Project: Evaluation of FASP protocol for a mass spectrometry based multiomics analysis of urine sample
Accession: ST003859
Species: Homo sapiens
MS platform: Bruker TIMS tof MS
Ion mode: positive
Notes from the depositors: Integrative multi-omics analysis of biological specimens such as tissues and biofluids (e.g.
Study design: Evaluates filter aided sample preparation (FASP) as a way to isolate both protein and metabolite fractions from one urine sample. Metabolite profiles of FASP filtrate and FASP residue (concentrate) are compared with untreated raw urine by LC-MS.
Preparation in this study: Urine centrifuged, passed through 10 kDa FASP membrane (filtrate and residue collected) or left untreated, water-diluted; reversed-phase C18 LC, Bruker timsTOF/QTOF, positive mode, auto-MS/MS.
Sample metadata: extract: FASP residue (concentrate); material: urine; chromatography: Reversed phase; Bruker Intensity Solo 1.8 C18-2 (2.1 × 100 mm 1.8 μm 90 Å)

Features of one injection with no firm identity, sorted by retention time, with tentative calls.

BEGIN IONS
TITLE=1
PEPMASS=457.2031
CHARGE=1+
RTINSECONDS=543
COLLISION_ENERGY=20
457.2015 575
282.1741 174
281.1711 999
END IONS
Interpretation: Reads as metal adduct ion.

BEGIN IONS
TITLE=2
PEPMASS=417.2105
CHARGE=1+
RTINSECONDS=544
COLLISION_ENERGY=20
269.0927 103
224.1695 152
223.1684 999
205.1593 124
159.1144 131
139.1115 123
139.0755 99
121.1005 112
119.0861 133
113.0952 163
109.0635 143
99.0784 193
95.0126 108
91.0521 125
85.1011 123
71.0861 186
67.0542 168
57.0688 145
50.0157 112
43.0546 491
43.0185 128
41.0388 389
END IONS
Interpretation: Tentative composition C20H33O9+.
Peak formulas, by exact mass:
  41.0388 C3H5+
  43.0185 C2H3O+
  43.0546 C3H7+
  50.0157 C4H2+•
  57.0688 C4H9+
  67.0542 C5H7+
  71.0861 C5H11+
  85.1011 C6H13+
  95.0126 C5H3O2+
  109.0635 C7H9O+
  113.0952 C7H13O+
  121.1005 C9H13+
  139.0755 C8H11O2+
  139.1115 C9H15O+
  223.1684 C14H23O2+

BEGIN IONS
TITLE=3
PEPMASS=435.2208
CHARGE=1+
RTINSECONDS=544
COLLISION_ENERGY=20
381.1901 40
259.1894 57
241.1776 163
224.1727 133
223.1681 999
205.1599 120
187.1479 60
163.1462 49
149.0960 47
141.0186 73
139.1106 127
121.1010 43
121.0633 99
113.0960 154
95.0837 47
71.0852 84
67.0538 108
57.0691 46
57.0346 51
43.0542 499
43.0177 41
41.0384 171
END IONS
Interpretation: Tentative composition C20H35O10+.
Peak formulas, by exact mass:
  41.0384 C3H5+
  43.0177 C2H3O+
  43.0542 C3H7+
  57.0691 C4H9+
  67.0538 C5H7+
  71.0852 C5H11+
  113.0960 C7H13O+
  121.1010 C9H13+
  139.1106 C9H15O+
  141.0186 C6H5O4+
  149.0960 C10H13O+
  187.1479 C14H19+
  223.1681 C14H23O2+
  259.1894 C14H27O4+
  381.1901 C20H29O7+

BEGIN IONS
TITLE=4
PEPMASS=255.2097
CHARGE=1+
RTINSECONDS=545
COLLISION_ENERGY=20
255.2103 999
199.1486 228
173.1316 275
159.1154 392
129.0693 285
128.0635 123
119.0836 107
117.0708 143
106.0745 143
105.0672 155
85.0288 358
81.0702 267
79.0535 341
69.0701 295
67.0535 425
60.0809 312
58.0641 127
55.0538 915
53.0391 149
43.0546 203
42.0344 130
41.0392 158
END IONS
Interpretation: Tentative composition C19H27+.
Peak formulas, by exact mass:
  41.0392 C3H5+
  43.0546 C3H7+
  53.0391 C4H5+
  55.0538 C4H7+
  67.0535 C5H7+
  69.0701 C5H9+
  79.0535 C6H7+
  81.0702 C6H9+
  129.0693 C10H9+
  159.1154 C12H15+
  173.1316 C13H17+
  255.2103 precursor

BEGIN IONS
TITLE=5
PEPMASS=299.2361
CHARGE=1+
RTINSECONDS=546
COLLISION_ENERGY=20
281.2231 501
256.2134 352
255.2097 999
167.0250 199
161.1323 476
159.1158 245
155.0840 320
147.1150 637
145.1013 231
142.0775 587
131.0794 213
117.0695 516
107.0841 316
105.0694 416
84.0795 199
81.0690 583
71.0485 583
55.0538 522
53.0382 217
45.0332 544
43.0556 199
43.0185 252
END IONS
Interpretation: Low-mass fragments fit 161.1323 C12H17+, 159.1158 C12H15+, 117.0695 C9H9+, 105.0694 C8H9+, 81.0690 C6H9+, 71.0485 C4H7O+, 55.0538 C4H7+, 53.0382 C4H5+, 45.0332 C2H5O+.

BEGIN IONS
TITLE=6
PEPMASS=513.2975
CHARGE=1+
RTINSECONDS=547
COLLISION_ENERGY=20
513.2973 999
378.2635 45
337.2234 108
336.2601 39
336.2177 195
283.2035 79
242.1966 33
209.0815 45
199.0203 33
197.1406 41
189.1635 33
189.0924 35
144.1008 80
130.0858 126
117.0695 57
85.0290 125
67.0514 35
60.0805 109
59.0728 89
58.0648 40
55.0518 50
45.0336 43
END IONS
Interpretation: Low-mass fragments fit 130.0858 C6H12NO2+, 117.0695 C9H9+, 60.0805 C3H10N+, 58.0648 C3H8N+, 45.0336 C2H5O+.

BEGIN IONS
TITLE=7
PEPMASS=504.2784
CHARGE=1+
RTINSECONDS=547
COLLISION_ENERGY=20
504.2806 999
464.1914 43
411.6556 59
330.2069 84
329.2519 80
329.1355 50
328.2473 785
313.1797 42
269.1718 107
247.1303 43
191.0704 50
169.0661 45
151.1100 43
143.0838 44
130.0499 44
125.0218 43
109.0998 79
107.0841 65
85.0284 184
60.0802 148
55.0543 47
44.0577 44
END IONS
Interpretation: Losses from the precursor: C6H8O6 to 328.2473. Low-mass fragments fit 130.0499 C5H8NO3+, 85.0284 C4H5O2+, 60.0802 C3H10N+, 55.0543 C4H7+. Commonly read as 85.0284 (the acylcarnitine marker), though other structures fit.

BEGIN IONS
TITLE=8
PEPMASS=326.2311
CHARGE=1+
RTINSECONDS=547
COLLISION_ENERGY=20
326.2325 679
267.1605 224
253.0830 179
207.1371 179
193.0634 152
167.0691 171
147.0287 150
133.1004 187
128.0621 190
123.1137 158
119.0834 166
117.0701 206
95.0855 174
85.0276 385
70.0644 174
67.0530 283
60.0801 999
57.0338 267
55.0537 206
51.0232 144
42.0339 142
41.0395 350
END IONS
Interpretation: Tentative composition C18H32NO4+. Likely class: Fatty Acyls.
Peak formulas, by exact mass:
  42.0339 C2H4N+
  51.0232 C4H3+
  55.0537 C4H7+
  57.0338 C3H5O+
  60.0801 C3H10N+
  70.0644 C4H8N+
  85.0276 C4H5O2+
  95.0855 C7H11+
  117.0701 C9H9+
  128.0621 C10H8+•
  133.1004 C10H13+
  167.0691 C9H11O3+
  207.1371 C13H19O2+
  326.2325 precursor

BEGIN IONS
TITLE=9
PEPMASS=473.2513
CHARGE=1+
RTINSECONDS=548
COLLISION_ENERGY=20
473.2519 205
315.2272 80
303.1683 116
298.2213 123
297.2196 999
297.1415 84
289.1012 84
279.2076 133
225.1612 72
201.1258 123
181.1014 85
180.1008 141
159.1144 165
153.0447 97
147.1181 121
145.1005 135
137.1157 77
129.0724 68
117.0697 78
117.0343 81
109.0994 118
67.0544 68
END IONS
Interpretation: Tentative composition C27H37O7+.
Peak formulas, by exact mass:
  67.0544 C5H7+
  117.0697 C9H9+
  145.1005 C11H13+
  181.1014 C14H13+
  201.1258 C14H17O+
  297.2196 C21H29O+
  473.2519 precursor

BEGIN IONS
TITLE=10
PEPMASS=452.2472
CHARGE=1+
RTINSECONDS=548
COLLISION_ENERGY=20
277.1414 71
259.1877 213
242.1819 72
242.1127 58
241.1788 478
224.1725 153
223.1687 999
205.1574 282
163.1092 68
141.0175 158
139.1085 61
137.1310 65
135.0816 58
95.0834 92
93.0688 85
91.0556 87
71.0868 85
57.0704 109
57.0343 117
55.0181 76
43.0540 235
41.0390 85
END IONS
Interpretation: Tentative composition C20H38NO10+.
Peak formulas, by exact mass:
  41.0390 C3H5+
  43.0540 C3H7+
  55.0181 C3H3O+
  57.0704 C4H9+
  93.0688 C7H9+
  137.1310 C10H17+
  141.0175 C6H5O4+
  205.1574 C14H21O+
  223.1687 C14H23O2+
  241.1788 C14H25O3+

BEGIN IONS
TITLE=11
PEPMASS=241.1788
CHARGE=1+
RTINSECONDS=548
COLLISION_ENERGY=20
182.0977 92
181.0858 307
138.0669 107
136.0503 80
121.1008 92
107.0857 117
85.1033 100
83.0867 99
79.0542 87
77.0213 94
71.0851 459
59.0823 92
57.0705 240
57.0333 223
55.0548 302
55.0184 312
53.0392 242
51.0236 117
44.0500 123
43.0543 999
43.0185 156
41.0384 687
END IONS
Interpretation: Likely formula C14H24O3 ([M+H]+, ion C14H25O3+).
Peak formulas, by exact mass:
  41.0384 C3H5+
  43.0185 C2H3O+
  43.0543 C3H7+
  51.0236 C4H3+
  53.0392 C4H5+
  55.0184 C3H3O+
  55.0548 C4H7+
  57.0333 C3H5O+
  57.0705 C4H9+
  71.0851 C5H11+
  79.0542 C6H7+
  107.0857 C8H11+
  121.1008 C9H13+
  138.0669 C8H10O2+•
Candidates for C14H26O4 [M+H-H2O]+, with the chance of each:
  Tetradecanedioic acid, O=C(O)CCCCCCCCCCCCC(=O)O: 0.12
  none of these: 0.88

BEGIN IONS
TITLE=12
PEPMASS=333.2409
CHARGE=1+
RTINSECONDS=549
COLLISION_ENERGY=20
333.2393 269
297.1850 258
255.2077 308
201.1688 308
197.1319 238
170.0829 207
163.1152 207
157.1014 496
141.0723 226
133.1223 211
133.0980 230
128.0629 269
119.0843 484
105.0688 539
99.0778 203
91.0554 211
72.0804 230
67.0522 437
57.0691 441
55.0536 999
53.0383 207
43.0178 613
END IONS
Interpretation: Low-mass fragments fit 133.1223 C7H17O2+, 72.0804 C4H10N+, 57.0691 C4H9+, 55.0536 C4H7+, 53.0383 C4H5+, 43.0178 C2H3O+.

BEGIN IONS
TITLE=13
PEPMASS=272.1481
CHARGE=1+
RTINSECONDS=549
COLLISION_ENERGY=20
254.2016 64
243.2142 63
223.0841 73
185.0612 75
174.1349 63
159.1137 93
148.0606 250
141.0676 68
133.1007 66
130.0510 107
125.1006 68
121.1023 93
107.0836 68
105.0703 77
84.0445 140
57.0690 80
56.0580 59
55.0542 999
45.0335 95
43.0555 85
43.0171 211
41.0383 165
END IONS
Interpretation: Tentative composition C13H22NO5+.
Peak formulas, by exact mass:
  41.0383 C3H5+
  43.0171 C2H3O+
  45.0335 C2H5O+
  55.0542 C4H7+
  57.0690 C4H9+
  84.0445 C4H6NO+
  105.0703 C8H9+
  133.1007 C10H13+
  148.0606 C5H10NO4+

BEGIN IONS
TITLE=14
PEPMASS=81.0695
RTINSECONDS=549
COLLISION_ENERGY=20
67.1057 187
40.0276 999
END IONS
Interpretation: The ion is C6H9+. Possibly formed in the source. Much of the strong signal is not assigned to this ion.

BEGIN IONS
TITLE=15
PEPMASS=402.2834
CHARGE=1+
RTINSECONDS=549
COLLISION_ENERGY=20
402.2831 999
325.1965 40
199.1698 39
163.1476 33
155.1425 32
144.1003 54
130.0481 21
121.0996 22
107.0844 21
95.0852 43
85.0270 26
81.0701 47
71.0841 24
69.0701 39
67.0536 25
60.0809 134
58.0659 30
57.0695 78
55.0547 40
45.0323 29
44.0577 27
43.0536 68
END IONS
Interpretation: Tentative composition C21H40NO6+.
Peak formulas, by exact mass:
  43.0536 C3H7+
  55.0547 C4H7+
  57.0695 C4H9+
  60.0809 C3H10N+
  67.0536 C5H7+
  69.0701 C5H9+
  81.0701 C6H9+
  95.0852 C7H11+
  107.0844 C8H11+
  155.1425 C10H19O+
  163.1476 C12H19+
  402.2831 precursor

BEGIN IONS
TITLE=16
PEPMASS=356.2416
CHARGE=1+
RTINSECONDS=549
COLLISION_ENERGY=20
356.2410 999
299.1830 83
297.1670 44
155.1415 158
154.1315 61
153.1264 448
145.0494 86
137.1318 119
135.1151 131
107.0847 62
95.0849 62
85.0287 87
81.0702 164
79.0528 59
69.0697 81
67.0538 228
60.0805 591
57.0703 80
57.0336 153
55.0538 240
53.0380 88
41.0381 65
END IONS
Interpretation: Likely formula C19H33NO5 ([M+H]+, ion C19H34NO5+).
Peak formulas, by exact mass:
  41.0381 C3H5+
  53.0380 C4H5+
  55.0538 C4H7+
  57.0336 C3H5O+
  57.0703 C4H9+
  60.0805 C3H10N+
  67.0538 C5H7+
  69.0697 C5H9+
  81.0702 C6H9+
  85.0287 C4H5O2+
  95.0849 C7H11+
  107.0847 C8H11+
  137.1318 C10H17+
  145.0494 C6H9O4+
  153.1264 C10H17O+
  155.1415 C10H19O+
  299.1830 C16H27O5+
  356.2410 precursor

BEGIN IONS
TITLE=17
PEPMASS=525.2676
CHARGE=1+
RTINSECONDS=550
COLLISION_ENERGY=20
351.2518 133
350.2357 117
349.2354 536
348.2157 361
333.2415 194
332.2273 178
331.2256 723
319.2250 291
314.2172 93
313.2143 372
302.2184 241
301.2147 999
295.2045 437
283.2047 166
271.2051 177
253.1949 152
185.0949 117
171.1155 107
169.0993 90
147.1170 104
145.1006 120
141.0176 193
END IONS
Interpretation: Likely formula C27H40O10 ([M+H]+, ion C27H41O10+). Likely class: Steroids and steroid derivatives.
Peak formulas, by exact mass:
  141.0176 C6H5O4+
  145.1006 C11H13+
  147.1170 C11H15+
  171.1155 C13H15+
  185.0949 C13H13O+
  253.1949 C19H25+
  271.2051 C19H27O+
  283.2047 C20H27O+
  295.2045 C21H27O+
  301.2147 C20H29O2+
  313.2143 C21H29O2+
  319.2250 C20H31O3+
  331.2256 C21H31O3+
  333.2415 C21H33O3+
  349.2354 C21H33O4+
  351.2518 C21H35O4+
Candidates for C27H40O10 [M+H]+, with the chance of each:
  CC12CC(=O)C3C(CCC4CC(O)CCC43C)C1CCC2C(=O)COC1OC(C(=O)O)C(O)C(O)C1O: 0.08
  CC12CC(=O)C3C(CCC4CC(OC5OC(C(=O)O)C(O)C(O)C5O)CCC43C)C1CCC2C(=O)CO: 0.07
  CC12CCC(=O)CC1CCC1C2CCC2(C)C1CCC2(O)C(=O)COC1OC(C(=O)O)C(O)C(O)C1O (in silico): 0.03
  none of these: 0.82

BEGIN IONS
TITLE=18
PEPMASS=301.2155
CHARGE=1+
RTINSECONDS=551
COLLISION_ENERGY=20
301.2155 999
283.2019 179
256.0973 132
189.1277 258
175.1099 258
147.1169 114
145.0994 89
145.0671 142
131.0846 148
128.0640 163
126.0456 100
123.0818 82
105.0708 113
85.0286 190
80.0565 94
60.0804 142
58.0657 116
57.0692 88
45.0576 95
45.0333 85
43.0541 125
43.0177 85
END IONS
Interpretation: Tentative composition C20H29O2+.

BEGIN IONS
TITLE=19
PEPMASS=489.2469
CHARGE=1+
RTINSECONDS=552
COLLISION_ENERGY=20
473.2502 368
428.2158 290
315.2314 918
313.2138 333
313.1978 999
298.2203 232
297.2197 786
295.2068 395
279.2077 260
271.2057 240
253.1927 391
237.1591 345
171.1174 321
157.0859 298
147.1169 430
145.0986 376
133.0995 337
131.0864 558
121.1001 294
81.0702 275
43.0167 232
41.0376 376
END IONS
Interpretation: Tentative composition C27H37O8+.

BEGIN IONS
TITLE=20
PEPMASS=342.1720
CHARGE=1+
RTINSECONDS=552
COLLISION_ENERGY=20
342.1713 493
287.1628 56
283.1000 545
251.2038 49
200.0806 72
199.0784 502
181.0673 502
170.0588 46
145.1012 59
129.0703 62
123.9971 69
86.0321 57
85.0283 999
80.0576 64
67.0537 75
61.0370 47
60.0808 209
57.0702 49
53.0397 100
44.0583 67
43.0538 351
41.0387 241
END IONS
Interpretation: Losses from the precursor: C3H9N to 283.1000. Low-mass fragments fit 145.1012 C11H13+, 85.0283 C4H5O2+, 67.0537 C5H7+, 60.0808 C3H10N+, 43.0538 C3H7+, 41.0387 C3H5+. Commonly read as 85.0283 (the acylcarnitine marker), though other structures fit.

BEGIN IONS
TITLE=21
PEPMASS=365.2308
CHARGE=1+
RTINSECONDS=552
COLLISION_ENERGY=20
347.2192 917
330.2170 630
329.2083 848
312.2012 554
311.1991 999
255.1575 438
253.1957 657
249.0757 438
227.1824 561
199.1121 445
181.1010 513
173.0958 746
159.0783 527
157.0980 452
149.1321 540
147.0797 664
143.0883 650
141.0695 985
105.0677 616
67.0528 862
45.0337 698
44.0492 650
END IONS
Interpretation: The ion is C21H33O5+.

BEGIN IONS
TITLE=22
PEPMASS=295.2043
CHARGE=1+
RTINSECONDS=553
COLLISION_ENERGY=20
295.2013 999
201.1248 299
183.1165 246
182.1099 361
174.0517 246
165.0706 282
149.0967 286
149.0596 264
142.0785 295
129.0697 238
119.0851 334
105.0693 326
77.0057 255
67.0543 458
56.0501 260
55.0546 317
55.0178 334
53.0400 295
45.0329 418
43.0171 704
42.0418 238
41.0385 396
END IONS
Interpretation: Low-mass fragments fit 129.0697 C10H9+, 119.0851 C9H11+, 105.0693 C8H9+, 67.0543 C5H7+, 55.0546 C4H7+, 55.0178 C3H3O+, 45.0329 C2H5O+, 43.0171 C2H3O+, 41.0385 C3H5+.
